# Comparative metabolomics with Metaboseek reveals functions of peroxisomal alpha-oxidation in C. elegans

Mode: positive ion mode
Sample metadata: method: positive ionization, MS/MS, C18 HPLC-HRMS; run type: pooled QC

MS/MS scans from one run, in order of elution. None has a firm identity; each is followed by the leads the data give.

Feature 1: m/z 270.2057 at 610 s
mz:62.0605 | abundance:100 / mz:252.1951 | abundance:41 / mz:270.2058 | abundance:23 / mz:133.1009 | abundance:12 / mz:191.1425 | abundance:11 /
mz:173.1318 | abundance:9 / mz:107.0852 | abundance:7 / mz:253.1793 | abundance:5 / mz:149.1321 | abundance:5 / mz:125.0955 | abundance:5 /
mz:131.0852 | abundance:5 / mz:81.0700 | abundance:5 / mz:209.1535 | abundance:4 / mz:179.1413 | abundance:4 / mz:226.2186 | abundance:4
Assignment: A weak lead: NAE 13:2;O, C15H27NO3, [M+H]+. Confidence 0.76.
Peaks:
62.0605 = C2H8NO+
81.0700 = C6H9+ loss of C9H19NO3
107.0852 = C8H11+ loss of C7H17NO3
125.0955 = C8H13O+ loss of C7H15NO2
131.0852 = C10H11+ loss of C5H17NO3
133.1009 = C10H13+ loss of C5H15NO3
149.1321 = C11H17+ loss of C4H11NO3
173.1318 = C13H17+ loss of C2H11NO3
191.1425 = C13H19O+ loss of C2H9NO2
209.1535 = C13H21O2+ loss of C2H7NO
252.1951 = C15H26NO2+ loss of H2O
253.1793 = C15H25O3+ loss of NH3
270.2058 = C15H28NO3+ precursor

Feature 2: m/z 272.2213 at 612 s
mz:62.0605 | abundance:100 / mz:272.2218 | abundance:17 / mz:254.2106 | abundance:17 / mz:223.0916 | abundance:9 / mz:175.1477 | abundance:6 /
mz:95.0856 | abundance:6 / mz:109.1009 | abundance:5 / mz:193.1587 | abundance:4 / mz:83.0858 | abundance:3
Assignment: Ion C15H30NO3+, likely [M+H]+ of C15H29NO3; structure open. Confidence 0.84.
Structure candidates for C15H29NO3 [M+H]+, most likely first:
CC(=O)CCCCCCCCCCC(=O)NCCO (in silico), p=0.14
other, p=0.86
Peaks:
62.0605 = C2H8NO+
95.0856 = C7H11+ loss of C8H19NO3
109.1009 = C8H13+ loss of C7H17NO3
175.1477 = C13H19+ loss of C2H11NO3
193.1587 = C13H21O+ loss of C2H9NO2
254.2106 = C15H28NO2+ loss of H2O
272.2218 = C15H30NO3+ precursor

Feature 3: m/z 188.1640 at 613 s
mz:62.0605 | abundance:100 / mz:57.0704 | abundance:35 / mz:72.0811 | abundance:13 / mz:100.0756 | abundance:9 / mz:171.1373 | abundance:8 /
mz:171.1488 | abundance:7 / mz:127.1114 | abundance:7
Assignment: Tentatively NAE 8:0, CCCCCCCC(=O)NCCO (C10H21NO2, [M+H]+). Likely class: Organonitrogen compounds. Confidence 0.66.
Structure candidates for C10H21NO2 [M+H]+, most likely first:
NAE 8:0, CCCCCCCC(=O)NCCO, p=0.66
other, p=0.34
Peaks:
57.0704 = C4H9+ loss of C6H13NO2
62.0605 = C2H8NO+ loss of C8H14O
72.0811 = C4H10N+ loss of C6H12O2
100.0756 = C5H10NO+ loss of C5H12O
127.1114 = C8H15O+ loss of C2H7NO
171.1373 = C10H19O2+ loss of NH3

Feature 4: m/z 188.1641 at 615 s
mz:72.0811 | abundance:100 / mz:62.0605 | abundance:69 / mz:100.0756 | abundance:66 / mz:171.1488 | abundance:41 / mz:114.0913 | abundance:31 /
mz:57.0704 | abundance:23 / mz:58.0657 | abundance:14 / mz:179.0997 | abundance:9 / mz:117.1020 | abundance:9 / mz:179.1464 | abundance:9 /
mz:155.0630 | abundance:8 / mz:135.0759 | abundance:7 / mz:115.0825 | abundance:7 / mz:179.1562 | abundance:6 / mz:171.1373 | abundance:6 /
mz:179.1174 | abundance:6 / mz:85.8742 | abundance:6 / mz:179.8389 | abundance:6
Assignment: Ion C10H22NO2+, likely [M+H]+ of C10H21NO2; structure open. Confidence 0.87.
Peaks:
57.0704 = C4H9+ loss of C6H13NO2
58.0657 = C3H8N+ loss of C7H14O2
62.0605 = C2H8NO+ loss of C8H14O
72.0811 = C4H10N+ loss of C6H12O2
100.0756 = C5H10NO+ loss of C5H12O
114.0913 = C6H12NO+ loss of C4H10O
171.1373 = C10H19O2+ loss of NH3

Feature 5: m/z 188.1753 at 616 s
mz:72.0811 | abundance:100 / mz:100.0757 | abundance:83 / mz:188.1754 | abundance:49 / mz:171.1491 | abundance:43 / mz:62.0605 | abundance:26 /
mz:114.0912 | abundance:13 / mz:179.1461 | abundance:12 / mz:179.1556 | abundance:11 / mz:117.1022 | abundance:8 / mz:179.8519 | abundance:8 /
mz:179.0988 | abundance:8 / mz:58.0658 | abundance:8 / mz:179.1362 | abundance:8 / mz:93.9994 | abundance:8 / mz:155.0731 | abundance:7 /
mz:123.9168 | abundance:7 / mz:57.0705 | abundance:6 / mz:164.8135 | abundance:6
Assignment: Tentatively N1-Acetylspermidine, CC(=O)NCCCNCCCCN or a related isomer (C9H21N3O, [M+H]+). Likely class: Carboximidic acids and derivatives. Confidence 0.67.
Structure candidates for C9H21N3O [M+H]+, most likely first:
N1-Acetylspermidine, CC(=O)NCCCNCCCCN, p=0.34
other, p=0.66
Peaks:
57.0705 = C4H9+ loss of C5H13N3O
58.0658 = C3H8N+ loss of C6H14N2O
62.0605 = C2H8NO+ loss of C7H14N2
72.0811 = C4H10N+ loss of C5H12N2O
100.0757 = C5H10NO+ loss of C4H12N2
114.0912 = C6H12NO+ loss of C3H10N2
117.1022 = C5H13N2O+ loss of C4H9N
171.1491 = C9H19N2O+ loss of NH3
188.1754 = C9H22N3O+ precursor

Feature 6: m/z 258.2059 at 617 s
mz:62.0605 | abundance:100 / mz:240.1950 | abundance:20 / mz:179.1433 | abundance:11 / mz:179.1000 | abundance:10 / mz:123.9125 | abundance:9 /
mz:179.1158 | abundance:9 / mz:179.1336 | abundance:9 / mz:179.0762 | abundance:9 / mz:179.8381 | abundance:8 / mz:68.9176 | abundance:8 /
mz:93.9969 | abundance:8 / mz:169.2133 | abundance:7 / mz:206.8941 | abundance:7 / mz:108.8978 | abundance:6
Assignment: Ion C14H28NO3+, likely [M+H]+ of C14H27NO3; structure open. Confidence 0.89.
Peaks:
62.0605 = C2H8NO+ loss of C12H20O2
179.1433 = C12H19O+ loss of C2H9NO2
240.1950 = C14H26NO2+ loss of H2O

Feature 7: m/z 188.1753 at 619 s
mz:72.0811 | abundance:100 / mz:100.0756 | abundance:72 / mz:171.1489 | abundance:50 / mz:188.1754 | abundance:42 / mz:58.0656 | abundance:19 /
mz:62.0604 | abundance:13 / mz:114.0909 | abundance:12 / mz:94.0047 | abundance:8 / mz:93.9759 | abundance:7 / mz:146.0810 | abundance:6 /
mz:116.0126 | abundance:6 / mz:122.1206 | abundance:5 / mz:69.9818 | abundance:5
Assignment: [M+H]+ of C9H21N3O; probably N8-Acetylspermidine, CC(=O)NCCCCNCCCN or a near isomer. Likely class: Carboximidic acids and derivatives. Confidence 0.70.
Structure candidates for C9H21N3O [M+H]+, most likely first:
N1-Acetylspermidine, CC(=O)NCCCNCCCCN, p=0.30
N8-Acetylspermidine, CC(=O)NCCCCNCCCN, p=0.06
other, p=0.64
Peaks:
58.0656 = C3H8N+ loss of C6H14N2O
62.0604 = C2H8NO+ loss of C7H14N2
72.0811 = C4H10N+ loss of C5H12N2O
100.0756 = C5H10NO+ loss of C4H12N2
114.0909 = C6H12NO+ loss of C3H10N2
171.1489 = C9H19N2O+ loss of NH3
188.1754 = C9H22N3O+ precursor

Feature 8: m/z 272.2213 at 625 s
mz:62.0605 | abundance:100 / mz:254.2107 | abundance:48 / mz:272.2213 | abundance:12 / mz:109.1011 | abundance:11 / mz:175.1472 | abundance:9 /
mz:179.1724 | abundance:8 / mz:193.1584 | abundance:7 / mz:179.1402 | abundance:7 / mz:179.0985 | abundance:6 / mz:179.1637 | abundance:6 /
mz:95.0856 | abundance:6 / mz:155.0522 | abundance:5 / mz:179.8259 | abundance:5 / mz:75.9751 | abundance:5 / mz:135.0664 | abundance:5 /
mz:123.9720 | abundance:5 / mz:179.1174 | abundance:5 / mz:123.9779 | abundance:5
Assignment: Ion C15H30NO3+, likely [M+H]+ of C15H29NO3; structure open. Confidence 0.82.
Structure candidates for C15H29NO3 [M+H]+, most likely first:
CC(=O)CCCCCCCCCCC(=O)NCCO (in silico), p=0.14
other, p=0.86
Peaks:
62.0605 = C2H8NO+
95.0856 = C7H11+ loss of C8H19NO3
109.1011 = C8H13+ loss of C7H17NO3
175.1472 = C13H19+ loss of C2H11NO3
193.1584 = C13H21O+ loss of C2H9NO2
254.2107 = C15H28NO2+ loss of H2O
272.2213 = C15H30NO3+ precursor

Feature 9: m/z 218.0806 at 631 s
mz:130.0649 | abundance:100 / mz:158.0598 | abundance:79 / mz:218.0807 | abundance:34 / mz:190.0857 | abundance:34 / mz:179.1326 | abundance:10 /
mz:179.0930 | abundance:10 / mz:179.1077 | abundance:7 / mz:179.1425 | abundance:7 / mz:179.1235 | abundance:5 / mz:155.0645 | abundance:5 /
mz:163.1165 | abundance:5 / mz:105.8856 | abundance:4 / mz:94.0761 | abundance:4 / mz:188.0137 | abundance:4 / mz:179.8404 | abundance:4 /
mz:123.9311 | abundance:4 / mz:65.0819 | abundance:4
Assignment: Tentative composition C12H12NO3+. This spectrum alone may not be enough to confirm it. Confidence 0.81.
Structure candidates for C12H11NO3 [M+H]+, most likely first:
methyl 3-(1H-indol-3-yl)-2-oxopropanoate, COC(=O)C(=O)Cc1c[nH]c2ccccc12, p=0.30
methyl (E)-3-hydroxy-2-(1H-indol-3-yl)prop-2-enoate, COC(=O)C(=CO)c1c[nH]c2ccccc12, p=0.07
methyl 2-(2-formyl-1H-indol-3-yl)acetate, COC(=O)Cc1c(C=O)[nH]c2ccccc12, p=0.03
other, p=0.60
Peaks:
130.0649 = C9H8N+ loss of C3H4O3
158.0598 = C10H8NO+ loss of C2H4O2
190.0857 = C11H12NO2+ loss of CO
218.0807 = C12H12NO3+ precursor

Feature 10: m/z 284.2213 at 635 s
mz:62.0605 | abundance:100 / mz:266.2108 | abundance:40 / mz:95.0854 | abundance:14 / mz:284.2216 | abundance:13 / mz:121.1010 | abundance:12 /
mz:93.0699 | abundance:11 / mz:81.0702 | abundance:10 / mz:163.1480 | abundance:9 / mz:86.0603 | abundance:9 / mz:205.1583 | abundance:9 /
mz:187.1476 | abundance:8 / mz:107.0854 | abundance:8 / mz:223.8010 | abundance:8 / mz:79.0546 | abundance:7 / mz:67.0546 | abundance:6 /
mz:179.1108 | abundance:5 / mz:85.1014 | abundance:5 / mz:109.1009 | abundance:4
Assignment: Ion C16H30NO3+, likely [M+H]+ of C16H29NO3; structure open. Confidence 0.83.
Peaks:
62.0605 = C2H8NO+
67.0546 = C5H7+
79.0546 = C6H7+
81.0702 = C6H9+
85.1014 = C6H13+ loss of C10H17NO3
86.0603 = C4H8NO+ loss of C12H22O2
93.0699 = C7H9+ loss of C9H21NO3
95.0854 = C7H11+ loss of C9H19NO3
107.0854 = C8H11+ loss of C8H19NO3
121.1010 = C9H13+ loss of C7H17NO3
163.1480 = C12H19+ loss of C4H11NO3
187.1476 = C14H19+ loss of C2H11NO3
205.1583 = C14H21O+ loss of C2H9NO2
266.2108 = C16H28NO2+ loss of H2O
284.2216 = C16H30NO3+ precursor

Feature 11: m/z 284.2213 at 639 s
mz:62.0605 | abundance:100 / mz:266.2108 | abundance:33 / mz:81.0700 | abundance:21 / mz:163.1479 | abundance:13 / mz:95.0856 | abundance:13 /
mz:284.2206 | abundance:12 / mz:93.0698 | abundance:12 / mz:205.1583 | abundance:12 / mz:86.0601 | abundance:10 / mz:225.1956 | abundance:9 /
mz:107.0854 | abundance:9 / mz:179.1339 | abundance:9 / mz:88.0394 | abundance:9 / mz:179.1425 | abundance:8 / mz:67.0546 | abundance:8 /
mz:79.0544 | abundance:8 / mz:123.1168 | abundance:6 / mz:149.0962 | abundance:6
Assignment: Ion C16H30NO3+, likely [M+H]+ of C16H29NO3; structure open. Confidence 0.81.
Peaks:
62.0605 = C2H8NO+
67.0546 = C5H7+
79.0544 = C6H7+
81.0700 = C6H9+
86.0601 = C4H8NO+ loss of C12H22O2
88.0394 = C3H6NO2+ loss of C13H24O
93.0698 = C7H9+ loss of C9H21NO3
95.0856 = C7H11+ loss of C9H19NO3
107.0854 = C8H11+ loss of C8H19NO3
123.1168 = C9H15+ loss of C7H15NO3
149.0962 = C10H13O+ loss of C6H17NO2
163.1479 = C12H19+ loss of C4H11NO3
179.1425 = C12H19O+ loss of C4H11NO2
205.1583 = C14H21O+ loss of C2H9NO2
266.2108 = C16H28NO2+ loss of H2O
284.2206 = C16H30NO3+ precursor

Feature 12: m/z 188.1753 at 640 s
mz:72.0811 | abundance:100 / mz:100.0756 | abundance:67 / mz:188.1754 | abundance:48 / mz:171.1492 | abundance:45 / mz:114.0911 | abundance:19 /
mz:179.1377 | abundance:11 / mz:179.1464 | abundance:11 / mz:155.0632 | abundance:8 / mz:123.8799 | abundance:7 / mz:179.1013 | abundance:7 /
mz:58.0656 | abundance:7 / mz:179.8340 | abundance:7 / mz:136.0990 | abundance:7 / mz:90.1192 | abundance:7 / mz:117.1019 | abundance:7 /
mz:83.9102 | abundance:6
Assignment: Tentatively N1-Acetylspermidine, CC(=O)NCCCNCCCCN or a related isomer (C9H21N3O, [M+H]+). Likely class: Carboximidic acids and derivatives. Confidence 0.68.
Structure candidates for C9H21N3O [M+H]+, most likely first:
N1-Acetylspermidine, CC(=O)NCCCNCCCCN, p=0.34
other, p=0.66
Peaks:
58.0656 = C3H8N+ loss of C6H14N2O
72.0811 = C4H10N+ loss of C5H12N2O
100.0756 = C5H10NO+ loss of C4H12N2
114.0911 = C6H12NO+ loss of C3H10N2
117.1019 = C5H13N2O+ loss of C4H9N
171.1492 = C9H19N2O+ loss of NH3
188.1754 = C9H22N3O+ precursor

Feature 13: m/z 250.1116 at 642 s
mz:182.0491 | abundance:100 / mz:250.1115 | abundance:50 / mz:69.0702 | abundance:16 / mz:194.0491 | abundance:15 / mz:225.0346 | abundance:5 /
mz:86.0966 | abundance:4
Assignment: Tentatively N-(3-methylbut-2-enyl)-2-methylsulfanyl-7H-purin-6-amine, CSc1nc(NCC=C(C)C)c2[nH]cnc2n1 (C11H15N5S, [M+H]+). Confidence 0.60.
Structure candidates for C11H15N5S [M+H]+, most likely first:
N-(3-methylbut-2-enyl)-2-methylsulfanyl-7H-purin-6-amine, CSc1nc(NCC=C(C)C)c2[nH]cnc2n1, p=0.60
other, p=0.40
Peaks:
69.0702 = C5H9+ loss of C6H7N5S
182.0491 = C6H8N5S+ loss of C5H8
194.0491 = C7H8N5S+ loss of C4H8
250.1115 = C11H16N5S+ precursor

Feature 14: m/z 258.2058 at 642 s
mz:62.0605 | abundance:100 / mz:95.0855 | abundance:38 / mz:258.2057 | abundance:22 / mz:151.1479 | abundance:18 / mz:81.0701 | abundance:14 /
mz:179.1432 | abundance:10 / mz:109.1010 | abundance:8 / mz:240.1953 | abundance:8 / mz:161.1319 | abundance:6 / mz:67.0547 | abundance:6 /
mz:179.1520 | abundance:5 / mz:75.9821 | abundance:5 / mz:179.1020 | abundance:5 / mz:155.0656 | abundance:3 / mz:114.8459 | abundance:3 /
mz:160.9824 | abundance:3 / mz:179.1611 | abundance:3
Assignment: Ion C14H28NO3+, likely [M+H]+ of C14H27NO3; structure open. Confidence 0.85.
Peaks:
62.0605 = C2H8NO+ loss of C12H20O2
67.0547 = C5H7+ loss of C9H21NO3
81.0701 = C6H9+ loss of C8H19NO3
95.0855 = C7H11+ loss of C7H17NO3
109.1010 = C8H13+ loss of C6H15NO3
151.1479 = C11H19+ loss of C3H9NO3
161.1319 = C12H17+ loss of C2H11NO3
179.1432 = C12H19O+ loss of C2H9NO2
240.1953 = C14H26NO2+ loss of H2O
258.2057 = C14H28NO3+ precursor

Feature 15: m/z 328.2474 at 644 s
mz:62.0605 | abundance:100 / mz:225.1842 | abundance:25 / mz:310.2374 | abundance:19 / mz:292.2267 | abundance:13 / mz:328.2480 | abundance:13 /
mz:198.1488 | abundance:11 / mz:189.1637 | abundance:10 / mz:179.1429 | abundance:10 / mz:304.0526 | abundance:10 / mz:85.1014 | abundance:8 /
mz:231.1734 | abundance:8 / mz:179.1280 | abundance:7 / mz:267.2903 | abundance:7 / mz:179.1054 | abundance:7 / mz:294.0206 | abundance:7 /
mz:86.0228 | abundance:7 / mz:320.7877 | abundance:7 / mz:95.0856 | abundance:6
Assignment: Ion C18H34NO4+, likely [M+H]+ of C18H33NO4; structure open. Confidence 0.70.
Structure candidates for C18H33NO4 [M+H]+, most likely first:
CCCCCCC(=O)CCCCCCC(=O)CC(=O)NCCO (in silico), p=0.08
other, p=0.92
Peaks:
62.0605 = C2H8NO+
85.1014 = C6H13+
86.0228 = C3H4NO2+
95.0856 = C7H11+
179.1054 = C11H15O2+ loss of C7H19NO2
179.1280 = C8H19O4+ loss of C10H15N
179.1429 = C12H19O+ loss of C6H15NO3
198.1488 = C11H20NO2+ loss of C7H14O2
225.1842 = C14H25O2+ loss of C4H9NO2
231.1734 = C16H23O+ loss of C2H11NO3
292.2267 = C18H30NO2+ loss of 2 H2O
310.2374 = C18H32NO3+ loss of H2O
328.2480 = C18H34NO4+ precursor

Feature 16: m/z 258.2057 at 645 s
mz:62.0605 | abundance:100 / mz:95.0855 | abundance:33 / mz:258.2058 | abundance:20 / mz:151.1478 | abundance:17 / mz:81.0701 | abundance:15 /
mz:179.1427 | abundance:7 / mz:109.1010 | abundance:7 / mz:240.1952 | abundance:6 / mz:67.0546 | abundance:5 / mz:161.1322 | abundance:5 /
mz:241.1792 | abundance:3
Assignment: Ion C14H28NO3+, likely [M+H]+ of C14H27NO3; structure open. Confidence 0.86.
Peaks:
62.0605 = C2H8NO+ loss of C12H20O2
67.0546 = C5H7+ loss of C9H21NO3
81.0701 = C6H9+ loss of C8H19NO3
95.0855 = C7H11+ loss of C7H17NO3
109.1010 = C8H13+ loss of C6H15NO3
151.1478 = C11H19+ loss of C3H9NO3
161.1322 = C12H17+ loss of C2H11NO3
179.1427 = C12H19O+ loss of C2H9NO2
240.1952 = C14H26NO2+ loss of H2O
258.2058 = C14H28NO3+ precursor

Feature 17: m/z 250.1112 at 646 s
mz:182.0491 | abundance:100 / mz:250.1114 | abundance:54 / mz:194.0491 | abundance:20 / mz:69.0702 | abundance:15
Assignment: Tentatively N-(3-methylbut-2-enyl)-2-methylsulfanyl-7H-purin-6-amine, CSc1nc(NCC=C(C)C)c2[nH]cnc2n1 (C11H15N5S, [M+H]+). Confidence 0.62.
Structure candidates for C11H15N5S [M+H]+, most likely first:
N-(3-methylbut-2-enyl)-2-methylsulfanyl-7H-purin-6-amine, CSc1nc(NCC=C(C)C)c2[nH]cnc2n1, p=0.62
other, p=0.38
Peaks:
69.0702 = C5H9+ loss of C6H7N5S
182.0491 = C6H8N5S+ loss of C5H8
194.0491 = C7H8N5S+ loss of C4H8
250.1114 = C11H16N5S+ precursor

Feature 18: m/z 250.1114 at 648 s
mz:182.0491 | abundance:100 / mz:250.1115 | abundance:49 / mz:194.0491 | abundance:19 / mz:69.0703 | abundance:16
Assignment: Tentatively N-(3-methylbut-2-enyl)-2-methylsulfanyl-7H-purin-6-amine, CSc1nc(NCC=C(C)C)c2[nH]cnc2n1 (C11H15N5S, [M+H]+). Confidence 0.62.
Structure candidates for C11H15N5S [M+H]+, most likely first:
N-(3-methylbut-2-enyl)-2-methylsulfanyl-7H-purin-6-amine, CSc1nc(NCC=C(C)C)c2[nH]cnc2n1, p=0.62
other, p=0.38
Peaks:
69.0703 = C5H9+ loss of C6H7N5S
182.0491 = C6H8N5S+ loss of C5H8
194.0491 = C7H8N5S+ loss of C4H8
250.1115 = C11H16N5S+ precursor

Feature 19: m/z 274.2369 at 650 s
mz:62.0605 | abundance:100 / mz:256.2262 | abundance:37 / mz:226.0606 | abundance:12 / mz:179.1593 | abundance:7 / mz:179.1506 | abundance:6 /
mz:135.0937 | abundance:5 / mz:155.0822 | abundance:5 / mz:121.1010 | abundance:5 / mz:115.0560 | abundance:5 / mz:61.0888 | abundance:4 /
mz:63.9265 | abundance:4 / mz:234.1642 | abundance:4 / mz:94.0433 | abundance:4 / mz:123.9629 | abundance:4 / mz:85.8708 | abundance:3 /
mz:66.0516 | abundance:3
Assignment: Ion C15H32NO3+, likely [M+H]+ of C15H31NO3; structure open. Confidence 0.89.
Structure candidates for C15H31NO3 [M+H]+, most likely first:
CCCCCCCCCCC(O)CC(=O)NCCO (in silico), p=0.13
other, p=0.87
Peaks:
62.0605 = C2H8NO+
121.1010 = C9H13+ loss of C6H19NO3
256.2262 = C15H30NO2+ loss of H2O

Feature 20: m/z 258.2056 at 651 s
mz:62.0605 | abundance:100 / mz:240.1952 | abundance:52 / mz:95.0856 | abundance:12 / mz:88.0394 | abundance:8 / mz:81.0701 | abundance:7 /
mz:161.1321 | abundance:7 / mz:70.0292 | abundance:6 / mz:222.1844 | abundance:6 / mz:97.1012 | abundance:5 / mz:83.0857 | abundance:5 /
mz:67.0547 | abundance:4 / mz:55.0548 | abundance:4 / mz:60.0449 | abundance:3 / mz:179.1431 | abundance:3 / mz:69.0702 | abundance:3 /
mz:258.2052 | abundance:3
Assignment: A weak lead: NAE 12:1;O, C14H27NO3, [M+H]+. Confidence 0.61.
Peaks:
62.0605 = C2H8NO+ loss of C12H20O2
67.0547 = C5H7+ loss of C9H21NO3
70.0292 = C3H4NO+ loss of C11H24O2
81.0701 = C6H9+ loss of C8H19NO3
83.0857 = C6H11+ loss of C8H17NO3
88.0394 = C3H6NO2+ loss of C11H22O
95.0856 = C7H11+ loss of C7H17NO3
97.1012 = C7H13+ loss of C7H15NO3
161.1321 = C12H17+ loss of C2H11NO3
222.1844 = C14H24NO+ loss of 2 H2O
240.1952 = C14H26NO2+ loss of H2O
258.2052 = C14H28NO3+ precursor

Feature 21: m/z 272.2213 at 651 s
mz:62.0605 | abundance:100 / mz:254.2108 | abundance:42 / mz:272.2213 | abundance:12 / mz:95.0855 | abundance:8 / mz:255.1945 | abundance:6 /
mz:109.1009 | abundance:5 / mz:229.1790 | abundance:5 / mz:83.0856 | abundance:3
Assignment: Ion C15H30NO3+, likely [M+H]+ of C15H29NO3; structure open. Confidence 0.85.
Structure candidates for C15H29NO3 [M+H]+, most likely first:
CC(=O)CCCCCCCCCCC(=O)NCCO (in silico), p=0.14
other, p=0.86
Peaks:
62.0605 = C2H8NO+
95.0855 = C7H11+ loss of C8H19NO3
109.1009 = C8H13+ loss of C7H17NO3
229.1790 = C13H25O3+ loss of C2H5N
254.2108 = C15H28NO2+ loss of H2O
255.1945 = C15H27O3+ loss of NH3
272.2213 = C15H30NO3+ precursor

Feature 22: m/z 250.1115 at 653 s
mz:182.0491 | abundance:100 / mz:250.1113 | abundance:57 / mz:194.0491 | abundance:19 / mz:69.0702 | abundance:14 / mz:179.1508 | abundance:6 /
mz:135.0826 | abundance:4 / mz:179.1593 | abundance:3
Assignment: Tentatively N-(3-methylbut-2-enyl)-2-methylsulfanyl-7H-purin-6-amine, CSc1nc(NCC=C(C)C)c2[nH]cnc2n1 (C11H15N5S, [M+H]+). Confidence 0.60.
Structure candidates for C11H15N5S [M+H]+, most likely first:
N-(3-methylbut-2-enyl)-2-methylsulfanyl-7H-purin-6-amine, CSc1nc(NCC=C(C)C)c2[nH]cnc2n1, p=0.60
other, p=0.40
Peaks:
69.0702 = C5H9+ loss of C6H7N5S
182.0491 = C6H8N5S+ loss of C5H8
194.0491 = C7H8N5S+ loss of C4H8
250.1113 = C11H16N5S+ precursor

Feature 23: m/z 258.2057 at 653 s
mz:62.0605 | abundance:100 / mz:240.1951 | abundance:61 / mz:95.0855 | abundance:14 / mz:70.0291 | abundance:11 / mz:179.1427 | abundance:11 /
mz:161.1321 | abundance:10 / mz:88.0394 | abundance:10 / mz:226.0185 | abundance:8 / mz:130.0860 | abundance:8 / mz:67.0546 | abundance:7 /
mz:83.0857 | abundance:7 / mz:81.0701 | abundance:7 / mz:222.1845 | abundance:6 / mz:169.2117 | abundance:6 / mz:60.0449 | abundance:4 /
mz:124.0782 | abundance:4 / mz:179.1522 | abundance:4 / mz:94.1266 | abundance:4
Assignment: A weak lead: NAE 12:1;O, C14H27NO3, [M+H]+. Confidence 0.59.
Peaks:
60.0449 = C2H6NO+ loss of C12H22O2
62.0605 = C2H8NO+ loss of C12H20O2
67.0546 = C5H7+ loss of C9H21NO3
70.0291 = C3H4NO+ loss of C11H24O2
81.0701 = C6H9+ loss of C8H19NO3
83.0857 = C6H11+ loss of C8H17NO3
88.0394 = C3H6NO2+ loss of C11H22O
95.0855 = C7H11+ loss of C7H17NO3
130.0860 = C6H12NO2+ loss of C8H16O
161.1321 = C12H17+ loss of C2H11NO3
179.1427 = C12H19O+ loss of C2H9NO2
222.1845 = C14H24NO+ loss of 2 H2O
240.1951 = C14H26NO2+ loss of H2O

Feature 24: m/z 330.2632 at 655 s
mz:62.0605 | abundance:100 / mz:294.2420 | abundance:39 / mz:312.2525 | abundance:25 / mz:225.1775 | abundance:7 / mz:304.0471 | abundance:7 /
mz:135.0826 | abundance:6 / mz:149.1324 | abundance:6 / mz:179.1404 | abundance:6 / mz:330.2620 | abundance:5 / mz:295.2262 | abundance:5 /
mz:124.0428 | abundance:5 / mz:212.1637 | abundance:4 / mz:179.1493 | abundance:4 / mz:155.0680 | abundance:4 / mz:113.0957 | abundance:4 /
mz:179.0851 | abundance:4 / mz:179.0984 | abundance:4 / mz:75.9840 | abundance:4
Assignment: Ion C18H36NO4+, likely [M+H]+ of C18H35NO4; structure open. Confidence 0.90.
Structure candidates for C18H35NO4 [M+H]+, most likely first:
O=C(O)CCCCCCCCCCCCCCC(=O)NCCO (in silico), p=0.14
other, p=0.86
Peaks:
62.0605 = C2H8NO+
113.0957 = C7H13O+
149.1324 = C11H17+ loss of C7H19NO4
212.1637 = C12H22NO2+ loss of C6H14O2
294.2420 = C18H32NO2+ loss of 2 H2O
295.2262 = C18H31O3+ loss of H2O + NH3
312.2525 = C18H34NO3+ loss of H2O
330.2620 = C18H36NO4+ precursor

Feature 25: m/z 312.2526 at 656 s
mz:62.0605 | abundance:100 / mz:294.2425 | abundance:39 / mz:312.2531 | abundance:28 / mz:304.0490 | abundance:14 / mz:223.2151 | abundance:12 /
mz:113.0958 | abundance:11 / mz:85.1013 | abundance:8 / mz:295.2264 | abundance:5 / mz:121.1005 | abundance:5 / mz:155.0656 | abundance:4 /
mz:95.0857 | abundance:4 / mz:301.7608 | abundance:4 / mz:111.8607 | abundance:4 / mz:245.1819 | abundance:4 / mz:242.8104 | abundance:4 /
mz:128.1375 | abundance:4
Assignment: A weak lead: NAE 16:2;O, C18H33NO3, [M+H]+. Confidence 0.82.
Peaks:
62.0605 = C2H8NO+
85.1013 = C6H13+
95.0857 = C7H11+
113.0958 = C7H13O+ loss of C11H21NO2
121.1005 = C9H13+ loss of C9H21NO3
294.2425 = C18H32NO2+ loss of H2O
295.2264 = C18H31O3+ loss of NH3
312.2531 = C18H34NO3+ precursor
